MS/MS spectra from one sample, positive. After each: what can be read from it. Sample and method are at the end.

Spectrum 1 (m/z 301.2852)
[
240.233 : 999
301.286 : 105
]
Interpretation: Likely lauramidopropyl dimethylamine oxide, CCCCCCCCCCCC(=O)NCCC[N+](C)(C)[O-] or a close isomer (C17H36N2O2, [M+H]+). Likely class: Fatty Acyls. Confidence 0.77. Retention time: 506 s.
Chance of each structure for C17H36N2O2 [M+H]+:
  lauramidopropyl dimethylamine oxide, CCCCCCCCCCCC(=O)NCCC[N+](C)(C)[O-], p=0.77
  none of these, p=0.23
Peak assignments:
  301.286 = C17H37N2O2+ precursor
  240.233 = C15H30NO+ (loss of C2H7NO)

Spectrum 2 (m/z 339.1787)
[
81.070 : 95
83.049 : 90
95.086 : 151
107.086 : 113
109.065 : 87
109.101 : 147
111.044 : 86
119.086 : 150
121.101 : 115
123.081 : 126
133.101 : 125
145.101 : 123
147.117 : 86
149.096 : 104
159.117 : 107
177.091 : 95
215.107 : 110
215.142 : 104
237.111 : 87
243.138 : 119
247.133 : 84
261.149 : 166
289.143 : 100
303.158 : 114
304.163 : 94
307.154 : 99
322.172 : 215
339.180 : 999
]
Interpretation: Best ion formula, uncertain: C18H27O6+. Confidence 0.75. Retention time: 504 s.
Peak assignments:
  339.180 = C18H27O6+ precursor
  307.154 = C17H23O5+ (loss of CH4O)
  289.143 = C17H21O4+ (loss of CH6O2)
  261.149 = C16H21O3+ (loss of C2H6O3)
  247.133 = C15H19O3+ (loss of C3H8O3)
  243.138 = C16H19O2+ (loss of C2H8O4)
  215.142 = C15H19O+
  177.091 = C11H13O2+
  159.117 = C12H15+
  149.096 = C10H13O+
  147.117 = C11H15+
  145.101 = C11H13+
  133.101 = C10H13+
  123.081 = C8H11O+
  121.101 = C9H13+
  119.086 = C9H11+
  111.044 = C6H7O2+
  109.101 = C8H13+
  109.065 = C7H9O+
  107.086 = C8H11+
  95.086 = C7H11+
  83.049 = C5H7O+
  81.070 = C6H9+

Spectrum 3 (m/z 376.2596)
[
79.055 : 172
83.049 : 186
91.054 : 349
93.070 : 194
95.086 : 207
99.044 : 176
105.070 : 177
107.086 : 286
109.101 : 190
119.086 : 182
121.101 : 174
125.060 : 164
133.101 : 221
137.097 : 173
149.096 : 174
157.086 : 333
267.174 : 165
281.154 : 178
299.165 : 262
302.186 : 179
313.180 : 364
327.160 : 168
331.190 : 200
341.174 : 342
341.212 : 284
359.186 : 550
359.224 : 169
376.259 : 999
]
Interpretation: By mass alone: 157.086 C8H13O3+, 149.096 C10H13O+, 137.097 C9H13O+, 133.101 C10H13+, 125.060 C7H9O2+, 121.101 C9H13+, 119.086 C9H11+, 109.101 C8H13+, 107.086 C8H11+, 105.070 C8H9+, 99.044 C5H7O2+, 95.086 C7H11+, 93.070 C7H9+, 91.054 C7H7+, 83.049 C5H7O+, 79.055 C6H7+. Possible markers: 91.054 (benzyl or tropylium). Retention time: 562 s.

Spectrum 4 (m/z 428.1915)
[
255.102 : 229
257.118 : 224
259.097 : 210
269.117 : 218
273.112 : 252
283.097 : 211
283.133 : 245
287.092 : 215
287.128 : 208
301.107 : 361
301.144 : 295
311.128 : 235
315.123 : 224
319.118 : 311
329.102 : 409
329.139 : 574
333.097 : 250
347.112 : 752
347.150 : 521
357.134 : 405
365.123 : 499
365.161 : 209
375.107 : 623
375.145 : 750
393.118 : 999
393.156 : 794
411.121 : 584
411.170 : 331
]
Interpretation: C20H30NO9+; most likely C20H26O9 as [M+NH4]+. No structure assigned. Confidence 0.97. Retention time: 230 s.
Peak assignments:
  393.156 = C20H25O8+ (loss of H2O + NH3)
  375.145 = C20H23O7+ (loss of 2 H2O + NH3)
  365.161 = C19H25O7+ (loss of CH5NO2)
  365.123 = C18H21O8+ (loss of C2H9NO)
  357.134 = C20H21O6+ (loss of H9NO3)
  347.150 = C19H23O6+ (loss of CH7NO3)
  347.112 = C18H19O7+ (loss of C2H11NO2)
  333.097 = C17H17O7+ (loss of C3H13NO2)
  329.139 = C19H21O5+ (loss of CH9NO4)
  329.102 = C18H17O6+ (loss of C2H13NO3)
  319.118 = C17H19O6+
  315.123 = C18H19O5+
  311.128 = C19H19O4+
  301.144 = C18H21O4+
  301.107 = C17H17O5+
  287.128 = C17H19O4+
  283.133 = C18H19O3+
  283.097 = C17H15O4+
  269.117 = C17H17O3+

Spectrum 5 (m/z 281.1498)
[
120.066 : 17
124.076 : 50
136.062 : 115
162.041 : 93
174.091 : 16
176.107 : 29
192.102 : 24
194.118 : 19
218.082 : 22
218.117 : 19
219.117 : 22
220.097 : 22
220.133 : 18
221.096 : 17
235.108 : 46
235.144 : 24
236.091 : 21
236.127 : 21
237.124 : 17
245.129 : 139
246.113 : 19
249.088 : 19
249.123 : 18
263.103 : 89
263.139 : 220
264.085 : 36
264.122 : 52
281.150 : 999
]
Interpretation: Best ion formula, uncertain: C14H21N2O4+. Confidence 0.57. Retention time: 144 s.
Peak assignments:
  281.150 = C14H21N2O4+ precursor
  264.122 = C14H18NO4+ (loss of NH3)
  263.139 = C14H19N2O3+ (loss of H2O)
  249.123 = C13H17N2O3+ (loss of CH4O)
  246.113 = C14H16NO3+ (loss of H2O + NH3)
  245.129 = C14H17N2O2+ (loss of 2 H2O)
  237.124 = C12H17N2O3+ (loss of C2H4O)
  236.091 = C12H14NO4+ (loss of C2H7N)
  235.144 = C13H19N2O2+ (loss of CH2O2)
  235.108 = C12H15N2O3+ (loss of C2H6O)
  220.133 = C13H18NO2+ (loss of CH3NO2)
  220.097 = C12H14NO3+ (loss of C2H7NO)
  218.117 = C13H16NO2+ (loss of CH5NO2)
  218.082 = C12H12NO3+ (loss of C2H9NO)
  194.118 = C11H16NO2+ (loss of C3H5NO2)
  192.102 = C11H14NO2+ (loss of C3H7NO2)
  176.107 = C11H14NO+
  174.091 = C11H12NO+
  124.076 = C7H10NO+
  120.066 = C4H10NO3+

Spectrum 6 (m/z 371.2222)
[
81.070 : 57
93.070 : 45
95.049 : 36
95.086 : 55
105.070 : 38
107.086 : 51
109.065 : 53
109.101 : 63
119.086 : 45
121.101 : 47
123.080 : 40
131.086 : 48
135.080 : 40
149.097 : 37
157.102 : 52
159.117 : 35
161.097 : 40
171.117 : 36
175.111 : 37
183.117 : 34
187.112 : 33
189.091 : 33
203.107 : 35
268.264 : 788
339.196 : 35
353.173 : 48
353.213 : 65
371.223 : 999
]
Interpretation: Composition C23H31O4+; not identified further. Retention time: 580 s.

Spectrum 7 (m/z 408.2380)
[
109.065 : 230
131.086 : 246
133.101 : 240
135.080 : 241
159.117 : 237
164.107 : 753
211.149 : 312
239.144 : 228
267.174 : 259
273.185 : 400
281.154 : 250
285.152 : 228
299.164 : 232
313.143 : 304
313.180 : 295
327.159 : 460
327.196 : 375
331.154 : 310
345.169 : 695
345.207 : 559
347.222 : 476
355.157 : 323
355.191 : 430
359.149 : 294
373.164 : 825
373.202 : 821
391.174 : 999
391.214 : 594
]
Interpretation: Composition C22H34NO6+; not identified further. Confidence 0.93. Retention time: 449 s.
Peak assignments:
  373.202 = C22H29O5+ (loss of H2O + NH3)
  355.191 = C22H27O4+ (loss of 2 H2O + NH3)
  347.222 = C21H31O4+ (loss of CH3NO2)
  345.207 = C21H29O4+ (loss of CH5NO2)
  345.169 = C20H25O5+ (loss of C2H9NO)
  331.154 = C19H23O5+ (loss of C3H11NO)
  327.196 = C21H27O3+ (loss of CH7NO3)
  327.159 = C20H23O4+ (loss of C2H11NO2)
  313.180 = C20H25O3+ (loss of C2H9NO3)
  299.164 = C19H23O3+
  281.154 = C19H21O2+
  273.185 = C18H25O2+
  267.174 = C19H23O+
  211.149 = C16H19+
  164.107 = C10H14NO+
  159.117 = C12H15+
  135.080 = C9H11O+
  133.101 = C10H13+
  131.086 = C10H11+
  109.065 = C7H9O+

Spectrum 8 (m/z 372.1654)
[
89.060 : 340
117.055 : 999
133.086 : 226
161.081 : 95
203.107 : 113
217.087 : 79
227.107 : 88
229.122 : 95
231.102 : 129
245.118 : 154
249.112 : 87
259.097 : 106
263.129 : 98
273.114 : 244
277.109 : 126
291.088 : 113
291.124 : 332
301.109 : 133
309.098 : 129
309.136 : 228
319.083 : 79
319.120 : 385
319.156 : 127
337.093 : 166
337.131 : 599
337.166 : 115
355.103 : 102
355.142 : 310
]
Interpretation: C17H26NO8+; most likely C17H22O8 as [M+NH4]+. No structure assigned. Retention time: 230 s.

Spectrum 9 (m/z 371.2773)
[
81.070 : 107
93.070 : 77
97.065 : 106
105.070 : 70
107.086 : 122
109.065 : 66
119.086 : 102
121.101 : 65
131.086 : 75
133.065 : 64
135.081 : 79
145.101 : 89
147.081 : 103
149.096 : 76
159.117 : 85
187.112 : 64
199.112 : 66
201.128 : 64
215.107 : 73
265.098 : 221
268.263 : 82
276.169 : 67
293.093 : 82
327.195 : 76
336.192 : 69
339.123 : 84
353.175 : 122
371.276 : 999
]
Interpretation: Composition C19H40NaO5+; not identified further. Another ion of the same compound would help confirm this. Retention time: 509 s.

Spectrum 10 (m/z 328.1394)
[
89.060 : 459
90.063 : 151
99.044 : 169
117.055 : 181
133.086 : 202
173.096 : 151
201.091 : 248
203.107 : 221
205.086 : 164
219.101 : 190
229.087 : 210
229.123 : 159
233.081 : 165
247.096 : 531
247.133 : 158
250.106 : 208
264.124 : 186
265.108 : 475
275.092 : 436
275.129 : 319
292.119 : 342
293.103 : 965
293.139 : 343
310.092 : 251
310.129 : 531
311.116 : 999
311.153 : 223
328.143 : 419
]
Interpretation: Composition C15H22NO7+; not identified further. Confidence 1.00. Retention time: 188 s.
Peak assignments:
  328.143 = C15H22NO7+ precursor
  310.129 = C15H20NO6+ (loss of H2O)
  293.103 = C15H17O6+ (loss of H2O + NH3)
  292.119 = C15H18NO5+ (loss of 2 H2O)
  275.092 = C15H15O5+ (loss of 2 H2O + NH3)
  265.108 = C14H17O5+ (loss of CH5NO2)
  264.124 = C14H18NO4+ (loss of CH2O2 + H2O)
  247.096 = C14H15O4+ (loss of CH7NO3)
  233.081 = C13H13O4+ (loss of C2H9NO3)
  229.087 = C14H13O3+ (loss of CH9NO4)
  219.101 = C13H15O3+
  205.086 = C12H13O3+
  203.107 = C13H15O2+
  201.091 = C13H13O2+
  173.096 = C12H13O+
  133.086 = C6H13O3+
  117.055 = C5H9O3+
  99.044 = C5H7O2+
  89.060 = C4H9O2+

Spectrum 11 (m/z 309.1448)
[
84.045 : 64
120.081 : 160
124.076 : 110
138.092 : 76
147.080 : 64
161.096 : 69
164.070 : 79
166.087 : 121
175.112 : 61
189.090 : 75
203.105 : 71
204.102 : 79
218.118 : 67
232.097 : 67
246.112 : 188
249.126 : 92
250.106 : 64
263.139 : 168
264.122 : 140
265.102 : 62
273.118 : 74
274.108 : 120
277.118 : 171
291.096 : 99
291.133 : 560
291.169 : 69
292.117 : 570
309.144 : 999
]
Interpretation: Composition C15H21N2O5+; not identified further. Confidence 0.99. Retention time: 207 s.
Peak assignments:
  309.144 = C15H21N2O5+ precursor
  291.133 = C15H19N2O4+ (loss of H2O)
  277.118 = C14H17N2O4+ (loss of CH4O)
  274.108 = C15H16NO4+ (loss of H2O + NH3)
  263.139 = C14H19N2O3+ (loss of CH2O2)
  246.112 = C14H16NO3+ (loss of CH5NO2)
  232.097 = C13H14NO3+ (loss of C2H7NO2)
  218.118 = C13H16NO2+ (loss of C2H5NO3)
  204.102 = C12H14NO2+
  175.112 = C12H15O+
  166.087 = C9H12NO2+
  164.070 = C9H10NO2+
  161.096 = C11H13O+
  147.080 = C10H11O+
  138.092 = C8H12NO+
  124.076 = C7H10NO+
  120.081 = C8H10N+
  84.045 = C4H6NO+

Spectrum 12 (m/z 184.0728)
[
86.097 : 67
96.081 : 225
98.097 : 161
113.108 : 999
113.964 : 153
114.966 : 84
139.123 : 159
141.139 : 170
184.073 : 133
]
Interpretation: Composition C5H15NO4P+; not identified further. Possibly formed in the source. Much of the strong signal is not assigned to this ion. Retention time: 572 s.

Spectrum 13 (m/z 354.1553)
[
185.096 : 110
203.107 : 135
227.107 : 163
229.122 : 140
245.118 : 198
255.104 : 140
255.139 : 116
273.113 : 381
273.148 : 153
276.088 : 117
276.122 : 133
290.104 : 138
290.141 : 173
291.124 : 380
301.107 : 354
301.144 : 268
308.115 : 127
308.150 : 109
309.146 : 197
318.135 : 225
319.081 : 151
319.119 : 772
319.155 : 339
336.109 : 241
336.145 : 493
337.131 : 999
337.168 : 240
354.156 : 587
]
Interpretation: Composition C17H24NO7+; not identified further. Retention time: 220 s.

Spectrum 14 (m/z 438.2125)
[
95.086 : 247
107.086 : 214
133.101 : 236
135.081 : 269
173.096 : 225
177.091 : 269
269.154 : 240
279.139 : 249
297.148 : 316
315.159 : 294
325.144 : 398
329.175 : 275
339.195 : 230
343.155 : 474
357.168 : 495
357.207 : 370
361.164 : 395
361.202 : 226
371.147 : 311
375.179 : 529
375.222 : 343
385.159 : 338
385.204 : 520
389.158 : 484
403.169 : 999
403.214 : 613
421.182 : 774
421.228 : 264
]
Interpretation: C22H32NO8+; most likely C22H28O8 as [M+NH4]+. No structure assigned. A better scan would help confirm this. Confidence 0.92. Retention time: 455 s.
Peak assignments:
  361.202 = C21H29O5+ (loss of CH3NO3)
  361.164 = C20H25O6+ (loss of C2H7NO2)
  343.155 = C20H23O5+ (loss of C2H9NO3)
  329.175 = C20H25O4+
  325.144 = C20H21O4+
  315.159 = C19H23O4+
  297.148 = C19H21O3+
  279.139 = C19H19O2+
  269.154 = C18H21O2+
  177.091 = C11H13O2+
  173.096 = C12H13O+
  135.081 = C9H11O+
  133.101 = C10H13+
  107.086 = C8H11+
  95.086 = C7H11+

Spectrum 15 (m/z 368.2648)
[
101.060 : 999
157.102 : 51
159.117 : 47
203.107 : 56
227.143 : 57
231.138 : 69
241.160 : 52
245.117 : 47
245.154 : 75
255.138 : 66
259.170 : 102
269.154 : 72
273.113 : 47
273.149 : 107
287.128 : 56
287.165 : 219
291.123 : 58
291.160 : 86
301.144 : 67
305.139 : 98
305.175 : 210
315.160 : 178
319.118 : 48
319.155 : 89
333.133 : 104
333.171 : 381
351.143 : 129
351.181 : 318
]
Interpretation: C17H38NO7+; most likely C17H34O7 as [M+NH4]+. No structure assigned. Much of the strong signal is not assigned to this ion. Retention time: 427 s.

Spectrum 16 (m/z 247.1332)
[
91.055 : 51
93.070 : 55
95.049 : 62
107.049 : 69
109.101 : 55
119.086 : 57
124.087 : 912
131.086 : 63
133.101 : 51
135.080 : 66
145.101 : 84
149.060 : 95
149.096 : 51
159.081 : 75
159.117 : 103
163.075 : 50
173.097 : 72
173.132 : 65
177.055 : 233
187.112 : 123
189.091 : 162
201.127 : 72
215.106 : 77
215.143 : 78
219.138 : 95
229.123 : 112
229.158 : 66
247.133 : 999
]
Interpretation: Composition C15H19O3+; not identified further. Confidence 1.00. Retention time: 555 s.
Peak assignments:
  247.133 = C15H19O3+ precursor
  229.123 = C15H17O2+ (loss of H2O)
  219.138 = C14H19O2+ (loss of CO)
  215.106 = C14H15O2+ (loss of CH4O)
  201.127 = C14H17O+ (loss of CH2O2)
  189.091 = C12H13O2+ (loss of C3H6O)
  187.112 = C13H15O+ (loss of C2H4O2)
  177.055 = C10H9O3+ (loss of C5H10)
  173.132 = C13H17+ (loss of C2H2O3)
  173.097 = C12H13O+ (loss of C3H6O2)
  163.075 = C10H11O2+ (loss of C5H8O)
  159.117 = C12H15+ (loss of C3H4O3)
  159.081 = C11H11O+ (loss of C4H8O2)
  149.096 = C10H13O+ (loss of C5H6O2)
  149.060 = C9H9O2+ (loss of C6H10O)
  145.101 = C11H13+
  135.080 = C9H11O+
  133.101 = C10H13+
  131.086 = C10H11+
  119.086 = C9H11+
  109.101 = C8H13+
  107.049 = C7H7O+
  95.049 = C6H7O+
  93.070 = C7H9+
  91.055 = C7H7+

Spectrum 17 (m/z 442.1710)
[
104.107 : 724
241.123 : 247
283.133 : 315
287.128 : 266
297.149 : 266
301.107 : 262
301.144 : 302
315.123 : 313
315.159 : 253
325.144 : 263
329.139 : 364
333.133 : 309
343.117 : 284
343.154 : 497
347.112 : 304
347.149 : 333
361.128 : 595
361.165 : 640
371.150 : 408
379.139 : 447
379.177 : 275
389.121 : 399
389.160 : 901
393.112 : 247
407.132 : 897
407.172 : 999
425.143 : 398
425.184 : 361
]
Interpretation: Composition C20H28NO10+; not identified further. Retention time: 303 s.

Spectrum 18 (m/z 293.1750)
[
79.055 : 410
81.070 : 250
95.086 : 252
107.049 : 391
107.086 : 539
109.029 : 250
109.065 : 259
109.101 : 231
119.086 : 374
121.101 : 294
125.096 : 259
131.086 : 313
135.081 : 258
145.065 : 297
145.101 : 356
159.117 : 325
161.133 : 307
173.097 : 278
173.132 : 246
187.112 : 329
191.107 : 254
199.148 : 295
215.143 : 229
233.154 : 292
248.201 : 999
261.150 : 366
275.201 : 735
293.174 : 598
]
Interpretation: Composition C17H25O4+; not identified further. Confidence 1.00. Retention time: 580 s.
Peak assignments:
  293.174 = C17H25O4+ precursor
  261.150 = C16H21O3+ (loss of CH4O)
  233.154 = C15H21O2+ (loss of C2H4O2)
  215.143 = C15H19O+ (loss of C2H6O3)
  199.148 = C15H19+ (loss of C2H6O4)
  191.107 = C12H15O2+
  187.112 = C13H15O+
  173.132 = C13H17+
  173.097 = C12H13O+
  161.133 = C12H17+
  159.117 = C12H15+
  145.101 = C11H13+
  145.065 = C10H9O+
  135.081 = C9H11O+
  131.086 = C10H11+
  125.096 = C8H13O+
  121.101 = C9H13+
  119.086 = C9H11+
  109.101 = C8H13+
  109.065 = C7H9O+
  109.029 = C6H5O2+
  107.086 = C8H11+
  107.049 = C7H7O+
  95.086 = C7H11+
  81.070 = C6H9+
  79.055 = C6H7+

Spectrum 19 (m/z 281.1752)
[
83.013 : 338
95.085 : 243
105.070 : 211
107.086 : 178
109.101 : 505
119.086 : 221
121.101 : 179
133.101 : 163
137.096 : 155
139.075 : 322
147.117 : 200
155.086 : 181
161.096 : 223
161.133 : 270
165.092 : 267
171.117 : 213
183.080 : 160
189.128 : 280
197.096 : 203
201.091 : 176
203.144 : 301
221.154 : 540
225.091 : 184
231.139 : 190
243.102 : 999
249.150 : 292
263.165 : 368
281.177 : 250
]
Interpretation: C16H25O4+; most likely C16H24O4 as [M+H]+. No structure assigned. Confidence 0.90. Retention time: 542 s.
Peak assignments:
  281.177 = C16H25O4+ precursor
  263.165 = C16H23O3+ (loss of H2O)
  249.150 = C15H21O3+ (loss of CH4O)
  221.154 = C14H21O2+ (loss of C2H4O2)
  203.144 = C14H19O+ (loss of C2H6O3)
  201.091 = C13H13O2+ (loss of C3H12O2)
  197.096 = C14H13O+ (loss of C2H12O3)
  189.128 = C13H17O+ (loss of C3H8O3)
  183.080 = C13H11O+ (loss of C3H14O3)
  171.117 = C13H15+
  165.092 = C10H13O2+
  161.133 = C12H17+
  161.096 = C11H13O+
  147.117 = C11H15+
  139.075 = C8H11O2+
  137.096 = C9H13O+
  133.101 = C10H13+
  121.101 = C9H13+
  119.086 = C9H11+
  109.101 = C8H13+
  107.086 = C8H11+
  105.070 = C8H9+
  95.085 = C7H11+
  83.013 = C4H3O2+

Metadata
Source given for the study: Ocean Environmental Samples
Mass spectrometer: Q Exactive
Method: Q Exactive
Project: 220420 EcoHABMBARI0421 EnvMetabOrbi
Keywords: Ocean
Accession: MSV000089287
